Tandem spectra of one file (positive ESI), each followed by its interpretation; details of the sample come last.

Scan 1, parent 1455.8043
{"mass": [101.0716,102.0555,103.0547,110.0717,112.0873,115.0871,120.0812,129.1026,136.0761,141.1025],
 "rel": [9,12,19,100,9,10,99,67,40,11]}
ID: Small ions: 120.0812 C8H10N+, 115.0871 C5H11N2O+, 112.0873 C5H10N3+, 110.0717 C5H8N3+, 103.0547 C8H7+, 102.0555 C4H8NO2+, 101.0716 C4H9N2O+. Possible markers: 120.0812 (phenylalanine immonium), 110.0717 (histidine immonium). Eluted at 155 s.

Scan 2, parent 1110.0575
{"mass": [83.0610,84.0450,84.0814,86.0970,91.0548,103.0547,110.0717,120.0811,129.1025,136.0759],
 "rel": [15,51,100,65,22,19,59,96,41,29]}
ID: Small ions: 120.0811 C8H10N+, 110.0717 C5H8N3+, 103.0547 C8H7+, 91.0548 C7H7+, 86.0970 C5H12N+, 84.0814 C5H10N+, 84.0450 C4H6NO+, 83.0610 C4H7N2+. Possible markers: 120.0811 (phenylalanine immonium), 110.0717 (histidine immonium), 91.0548 (benzyl or tropylium). Eluted at 154 s.

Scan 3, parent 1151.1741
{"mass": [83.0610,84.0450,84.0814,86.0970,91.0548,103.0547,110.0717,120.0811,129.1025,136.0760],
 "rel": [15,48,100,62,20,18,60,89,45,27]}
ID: Small ions: 120.0811 C8H10N+, 110.0717 C5H8N3+, 103.0547 C8H7+, 91.0548 C7H7+, 86.0970 C5H12N+, 84.0814 C5H10N+, 84.0450 C4H6NO+, 83.0610 C4H7N2+. Possible markers: 120.0811 (phenylalanine immonium), 110.0717 (histidine immonium), 91.0548 (benzyl or tropylium). Eluted at 155 s.

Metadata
Organism or sample type: Mus musculus
Instrument: Q Exactive Plus
Sample metadata: health: influenza; latitude and longitude as deposited: 35.19 N, 97.44 W; extract: methanol-water then dichloromethane-methanol; material: plasma; treatment: influenza A virus infection; method: C8 reverse phase, positive polarity, ddMS2, Q Exactive Plus
Study: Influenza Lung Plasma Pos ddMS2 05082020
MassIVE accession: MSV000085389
